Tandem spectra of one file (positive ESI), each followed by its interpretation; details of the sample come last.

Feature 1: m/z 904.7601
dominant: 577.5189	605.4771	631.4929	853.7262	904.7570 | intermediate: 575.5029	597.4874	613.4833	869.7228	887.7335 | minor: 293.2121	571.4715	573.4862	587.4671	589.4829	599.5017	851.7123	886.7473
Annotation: Ion formula probably C55H102NO8+. tR 9.0 min.
Annotated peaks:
  293.2121 C18H29O3+
  571.4715 C37H63O4+
  573.4862 C37H65O4+
  575.5029 C37H67O4+
  577.5189 C37H69O4+
  587.4671 C37H63O5+
  589.4829 C37H65O5+
  599.5017 C39H67O4+
  605.4771 C37H65O6+
  631.4929 C39H67O6+
  851.7123 C55H95O6+ (2 H2O + NH3 lost)
  869.7228 C55H97O7+ (H2O + NH3 lost)
  886.7473 C55H100NO7+ (H2O lost)
  887.7335 C55H99O8+ (NH3 lost)
  904.7570 precursor

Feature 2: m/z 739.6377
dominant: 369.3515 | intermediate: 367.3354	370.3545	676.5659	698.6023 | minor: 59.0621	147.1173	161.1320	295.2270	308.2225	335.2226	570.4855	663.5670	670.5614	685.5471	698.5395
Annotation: Ion formula probably C47H83N2O4+. This ion alone may not settle the call. tR 7.9 min.
Annotated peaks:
  308.2225 C18H30NO3+
  367.3354 C27H43+
  369.3515 C27H45+
  570.4855 C37H64NO3+ (C10H19NO lost)
  663.5670 C45H75O3+ (C2H8N2O lost)
  676.5659 C45H74NO3+ (C2H9NO lost)
  698.6023 C45H80NO4+ (C2H3N lost)

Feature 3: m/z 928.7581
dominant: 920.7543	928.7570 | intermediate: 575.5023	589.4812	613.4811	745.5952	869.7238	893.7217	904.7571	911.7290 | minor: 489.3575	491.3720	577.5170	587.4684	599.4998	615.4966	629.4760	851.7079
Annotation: Ion formula probably C57H102NO8+. This scan alone may not settle the call. tR 8.5 min.
Annotated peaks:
  489.3575 C30H49O5+
  491.3720 C30H51O5+
  575.5023 C37H67O4+
  577.5170 C37H69O4+
  587.4684 C37H63O5+
  589.4812 C37H65O5+
  599.4998 C39H67O4+
  613.4811 C39H65O5+
  615.4966 C39H67O5+
  629.4760 C39H65O6+
  745.5952 C46H81O7+ (C11H21NO lost)
  851.7079 C55H95O6+ (C2H7NO2 lost)
  869.7238 C55H97O7+ (C2H5NO lost)
  893.7217 C57H97O7+ (H2O + NH3 lost)
  911.7290 C57H99O8+ (NH3 lost)
  928.7570 precursor

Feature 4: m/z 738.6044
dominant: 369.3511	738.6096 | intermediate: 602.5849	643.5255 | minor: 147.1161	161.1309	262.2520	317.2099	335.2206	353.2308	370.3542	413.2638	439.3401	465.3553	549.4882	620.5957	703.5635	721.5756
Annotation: Ranked ion formulas (unconfirmed): C47H80NO5+ (score 0.44, explains 89%). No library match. tR 8.1 min.

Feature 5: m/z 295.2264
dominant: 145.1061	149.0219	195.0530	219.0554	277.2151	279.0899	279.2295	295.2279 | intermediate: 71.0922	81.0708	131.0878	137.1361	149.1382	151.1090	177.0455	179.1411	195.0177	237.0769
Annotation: Ion formula C18H31O3+; adduct and structure open. Some main peaks are unassigned, so the spectrum may be mixed. tR 9.2 min.

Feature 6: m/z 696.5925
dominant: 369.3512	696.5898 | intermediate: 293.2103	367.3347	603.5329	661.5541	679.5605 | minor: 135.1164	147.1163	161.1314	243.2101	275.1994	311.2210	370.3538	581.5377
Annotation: C45H78NO4+; most likely C45H74O4 as [M+NH4]+. No structure assigned. Class: Steroids and steroid derivatives. tR 8.2 min.
Annotated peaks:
  293.2103 C18H29O3+
  311.2210 C18H31O4+
  367.3347 C27H43+
  369.3512 C27H45+
  603.5329 C39H71O4+ (C6H7N lost)
  661.5541 C45H73O3+ (H2O + NH3 lost)
  679.5605 C45H75O4+ (NH3 lost)
  696.5898 precursor

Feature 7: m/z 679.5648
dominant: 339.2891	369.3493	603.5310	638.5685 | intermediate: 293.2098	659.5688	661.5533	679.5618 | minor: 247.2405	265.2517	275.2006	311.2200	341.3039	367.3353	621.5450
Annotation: Ion formula probably C45H75O4+. tR 8.1 min.
Annotated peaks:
  293.2098 C18H29O3+
  339.2891 C21H39O3+
  367.3353 C27H43+
  369.3493 C27H45+
  603.5310 C39H71O4+ (C6H4 lost)
  661.5533 C45H73O3+ (H2O lost)
  679.5618 precursor

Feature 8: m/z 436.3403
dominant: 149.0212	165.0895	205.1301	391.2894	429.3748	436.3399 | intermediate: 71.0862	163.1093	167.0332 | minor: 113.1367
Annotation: Ion formula C26H46NO4+; adduct and structure open. This scan alone may not settle the call. Some main peaks are unassigned, so the spectrum may be mixed. tR 9.7 min.

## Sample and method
Organism: Homo sapiens
Sample metadata: material: plasma
Dataset: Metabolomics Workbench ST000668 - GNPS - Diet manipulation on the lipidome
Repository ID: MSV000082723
